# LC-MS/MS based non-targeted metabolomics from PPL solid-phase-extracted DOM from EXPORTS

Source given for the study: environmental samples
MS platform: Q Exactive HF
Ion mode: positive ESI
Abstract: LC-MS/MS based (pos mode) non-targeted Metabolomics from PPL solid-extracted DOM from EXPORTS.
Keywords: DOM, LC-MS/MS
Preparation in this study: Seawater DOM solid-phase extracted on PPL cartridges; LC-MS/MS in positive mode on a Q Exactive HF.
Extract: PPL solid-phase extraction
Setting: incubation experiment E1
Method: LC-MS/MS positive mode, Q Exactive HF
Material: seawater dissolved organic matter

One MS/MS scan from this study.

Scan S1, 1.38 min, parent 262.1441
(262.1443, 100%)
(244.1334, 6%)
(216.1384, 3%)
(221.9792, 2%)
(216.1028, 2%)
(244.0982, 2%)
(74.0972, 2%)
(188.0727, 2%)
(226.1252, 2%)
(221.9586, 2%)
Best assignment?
Ion formula probably C15H20NO3+.
Candidates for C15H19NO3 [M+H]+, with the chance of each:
  0.09 Sterostrein N, CC1(C)CC2C(O)(C1)C(=O)c1cnccc1C2(C)O
  0.04 CN1CCCc2ccc(C(=O)CCCC(=O)O)cc21
  0.87 something else
Peak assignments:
  m/z 74.0972 C4H12N+ (loss of C11H8O3)
  m/z 216.1028 C13H14NO2+ (loss of C2H6O)
  m/z 216.1384 C14H18NO+ (loss of CH2O2)
  m/z 244.1334 C15H18NO2+ (loss of H2O)
  m/z 262.1443 C15H20NO3+ (precursor)
